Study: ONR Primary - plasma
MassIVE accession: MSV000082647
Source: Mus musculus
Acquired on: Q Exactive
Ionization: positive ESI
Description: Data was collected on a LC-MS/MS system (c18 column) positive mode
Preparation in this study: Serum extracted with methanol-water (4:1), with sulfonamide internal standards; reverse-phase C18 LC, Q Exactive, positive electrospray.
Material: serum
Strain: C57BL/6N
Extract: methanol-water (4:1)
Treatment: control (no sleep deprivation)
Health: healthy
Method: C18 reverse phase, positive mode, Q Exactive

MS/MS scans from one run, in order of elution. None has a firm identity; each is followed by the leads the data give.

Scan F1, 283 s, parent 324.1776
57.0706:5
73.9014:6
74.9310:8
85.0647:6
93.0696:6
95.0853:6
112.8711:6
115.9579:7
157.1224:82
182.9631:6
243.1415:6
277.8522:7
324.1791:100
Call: Fragments with one fitting formula: 157.1224 C9H17O2+, 95.0853 C7H11+, 93.0696 C7H9+, 85.0647 C5H9O+, 57.0706 C4H9+.

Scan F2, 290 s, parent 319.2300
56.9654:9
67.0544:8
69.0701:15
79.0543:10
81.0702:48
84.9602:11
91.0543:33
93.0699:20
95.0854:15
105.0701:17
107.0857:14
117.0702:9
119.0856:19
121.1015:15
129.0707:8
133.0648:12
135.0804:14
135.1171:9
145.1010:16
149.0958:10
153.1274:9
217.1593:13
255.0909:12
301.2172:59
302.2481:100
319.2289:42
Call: Fragments with one fitting formula: 119.0856 C9H11+, 117.0702 C9H9+, 107.0857 C8H11+, 105.0701 C8H9+, 95.0854 C7H11+, 93.0699 C7H9+, 91.0543 C7H7+, 81.0702 C6H9+, 79.0543 C6H7+, 69.0701 C5H9+, 67.0544 C5H7+. Possible markers: 91.0543 (benzyl or tropylium).

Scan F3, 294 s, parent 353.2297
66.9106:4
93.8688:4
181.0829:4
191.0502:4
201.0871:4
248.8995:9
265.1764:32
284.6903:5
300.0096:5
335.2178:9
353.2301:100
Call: Unknown.

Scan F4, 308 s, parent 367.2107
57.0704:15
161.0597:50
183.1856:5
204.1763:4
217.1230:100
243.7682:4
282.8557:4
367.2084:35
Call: Formula candidates: C20H31O6+ (score 0.64, explains 72%). The first would be C20H30O6 as [M+H]+. If C20H31O6+: assigned ions: 217.1230 C14H17O2+, 161.0597 C10H9O2+, 57.0704 C4H9+.

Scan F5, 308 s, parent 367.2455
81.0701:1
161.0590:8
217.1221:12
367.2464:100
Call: Tentative composition C19H36NaO5+. Another ion of the same compound would help confirm this.

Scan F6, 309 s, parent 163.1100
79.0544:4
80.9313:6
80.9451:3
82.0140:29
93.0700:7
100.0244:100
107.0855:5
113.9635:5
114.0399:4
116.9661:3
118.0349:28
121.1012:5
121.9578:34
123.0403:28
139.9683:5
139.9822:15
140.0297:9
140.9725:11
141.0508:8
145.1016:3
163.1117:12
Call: Fragments with one fitting formula: 121.1012 C9H13+, 107.0855 C8H11+, 93.0700 C7H9+.

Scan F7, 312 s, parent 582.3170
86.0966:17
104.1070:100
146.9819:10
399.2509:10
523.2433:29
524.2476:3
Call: Tentatively the lipid PC 20:3 (C28H50NO8P, [M+Na]+). Confidence 0.59.
Assigned peaks: m/z 86.0966 C5H12N+; m/z 104.1070 C5H14NO+; m/z 146.9819 C2H5NaO4P+; m/z 523.2433 C25H41NaO8P+ (loss of C3H9N)

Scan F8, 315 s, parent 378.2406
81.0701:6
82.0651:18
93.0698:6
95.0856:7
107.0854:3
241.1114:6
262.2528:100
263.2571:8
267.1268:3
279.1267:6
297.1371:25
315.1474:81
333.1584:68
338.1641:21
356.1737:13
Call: Tentative composition C18H37NO5P+. Some main peaks are unassigned, so the spectrum may be mixed.

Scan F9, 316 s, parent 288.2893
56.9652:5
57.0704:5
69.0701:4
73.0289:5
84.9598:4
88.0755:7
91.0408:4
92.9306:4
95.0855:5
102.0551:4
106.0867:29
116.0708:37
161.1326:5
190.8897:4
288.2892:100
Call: Ion formula C17H38NO2+; adduct and structure open.

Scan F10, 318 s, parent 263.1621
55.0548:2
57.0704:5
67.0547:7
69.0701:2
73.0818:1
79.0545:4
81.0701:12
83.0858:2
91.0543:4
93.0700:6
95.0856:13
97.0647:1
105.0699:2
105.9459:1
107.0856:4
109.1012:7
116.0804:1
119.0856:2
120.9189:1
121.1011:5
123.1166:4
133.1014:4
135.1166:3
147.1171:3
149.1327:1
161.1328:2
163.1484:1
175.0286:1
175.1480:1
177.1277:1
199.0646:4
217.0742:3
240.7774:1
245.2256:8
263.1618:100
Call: Tentative composition C14H24NaO3+. Confidence 0.72.
Assigned peaks: m/z 55.0548 C4H7+; m/z 57.0704 C4H9+; m/z 67.0547 C5H7+; m/z 69.0701 C5H9+; m/z 79.0545 C6H7+; m/z 81.0701 C6H9+; m/z 83.0858 C6H11+; m/z 91.0543 C7H7+; m/z 93.0700 C7H9+; m/z 95.0856 C7H11+; m/z 97.0647 C6H9O+; m/z 105.0699 C8H9+; m/z 107.0856 C8H11+; m/z 109.1012 C8H13+; m/z 119.0856 C9H11+; m/z 121.1011 C9H13+; m/z 123.1166 C9H15+; m/z 133.1014 C10H13+; m/z 135.1166 C10H15+; m/z 147.1171 C11H15+; m/z 149.1327 C11H17+; m/z 161.1328 C12H17+; m/z 163.1484 C12H19+; m/z 175.1480 C13H19+ (loss of CH5NaO3); m/z 177.1277 C12H17O+ (loss of C2H7NaO2); m/z 263.1618 precursor

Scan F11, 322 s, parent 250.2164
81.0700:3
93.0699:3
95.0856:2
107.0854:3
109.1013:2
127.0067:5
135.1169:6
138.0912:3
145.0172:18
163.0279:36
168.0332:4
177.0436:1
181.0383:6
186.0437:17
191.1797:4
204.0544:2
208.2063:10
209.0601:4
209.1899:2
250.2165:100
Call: Ion formula C16H28NO+; adduct and structure open. Another ion of the same compound would help confirm this.

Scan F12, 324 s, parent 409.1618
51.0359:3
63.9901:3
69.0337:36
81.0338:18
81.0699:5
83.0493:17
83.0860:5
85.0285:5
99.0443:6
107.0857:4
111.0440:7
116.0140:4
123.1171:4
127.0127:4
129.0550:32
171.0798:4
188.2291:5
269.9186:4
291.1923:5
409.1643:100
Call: Tentative composition C22H26NaO6+. A better scan would help confirm this. Confidence 0.70.
Assigned peaks: m/z 69.0337 C4H5O+; m/z 81.0338 C5H5O+; m/z 81.0699 C6H9+; m/z 83.0493 C5H7O+; m/z 83.0860 C6H11+; m/z 85.0285 C4H5O2+; m/z 99.0443 C5H7O2+; m/z 107.0857 C8H11+; m/z 111.0440 C6H7O2+; m/z 123.1171 C9H15+; m/z 129.0550 C6H9O3+; m/z 171.0798 C12H11O+; m/z 409.1643 precursor

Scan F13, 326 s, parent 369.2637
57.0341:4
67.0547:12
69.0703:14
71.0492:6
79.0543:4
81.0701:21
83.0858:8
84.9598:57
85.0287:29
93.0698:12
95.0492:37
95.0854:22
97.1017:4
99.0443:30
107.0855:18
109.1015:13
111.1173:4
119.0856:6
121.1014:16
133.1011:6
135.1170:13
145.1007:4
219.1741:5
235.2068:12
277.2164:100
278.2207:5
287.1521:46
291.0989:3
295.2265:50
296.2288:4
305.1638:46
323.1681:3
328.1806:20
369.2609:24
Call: Fragments with one fitting formula: 135.1170 C10H15+, 133.1011 C10H13+, 121.1014 C9H13+, 119.0856 C9H11+, 109.1015 C8H13+, 107.0855 C8H11+, 99.0443 C5H7O2+, 95.0854 C7H11+, 95.0492 C6H7O+, 93.0698 C7H9+, 85.0287 C4H5O2+, 83.0858 C6H11+, 81.0701 C6H9+, 71.0492 C4H7O+, 69.0703 C5H9+, 67.0547 C5H7+.

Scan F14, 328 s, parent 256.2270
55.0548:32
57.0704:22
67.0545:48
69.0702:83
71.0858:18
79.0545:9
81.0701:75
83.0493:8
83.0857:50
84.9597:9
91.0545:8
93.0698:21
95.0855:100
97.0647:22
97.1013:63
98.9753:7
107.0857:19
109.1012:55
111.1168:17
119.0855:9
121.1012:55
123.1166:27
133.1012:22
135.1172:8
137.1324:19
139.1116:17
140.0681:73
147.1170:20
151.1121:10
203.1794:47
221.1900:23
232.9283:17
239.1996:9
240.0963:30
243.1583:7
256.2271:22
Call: Likely formula C15H26O2 ([M+NH4]+, ion C15H30NO2+). Confidence 0.87.
Assigned peaks: m/z 55.0548 C4H7+; m/z 57.0704 C4H9+; m/z 67.0545 C5H7+; m/z 69.0702 C5H9+; m/z 71.0858 C5H11+; m/z 79.0545 C6H7+; m/z 81.0701 C6H9+; m/z 83.0493 C5H7O+; m/z 83.0857 C6H11+; m/z 91.0545 C7H7+; m/z 93.0698 C7H9+; m/z 95.0855 C7H11+; m/z 97.0647 C6H9O+; m/z 97.1013 C7H13+; m/z 107.0857 C8H11+; m/z 109.1012 C8H13+; m/z 111.1168 C8H15+; m/z 119.0855 C9H11+; m/z 121.1012 C9H13+; m/z 123.1166 C9H15+; m/z 133.1012 C10H13+; m/z 135.1172 C10H15+; m/z 137.1324 C10H17+; m/z 139.1116 C9H15O+; m/z 203.1794 C15H23+ (loss of 2 H2O + NH3); m/z 221.1900 C15H25O+ (loss of H2O + NH3); m/z 239.1996 C15H27O2+ (loss of NH3); m/z 256.2271 precursor

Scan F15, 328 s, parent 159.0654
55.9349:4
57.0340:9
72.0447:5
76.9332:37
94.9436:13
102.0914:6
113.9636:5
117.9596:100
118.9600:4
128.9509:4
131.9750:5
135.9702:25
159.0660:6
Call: Tentative composition C7H11O4+. A better scan would help confirm this. Some main peaks are unassigned, so the spectrum may be mixed.
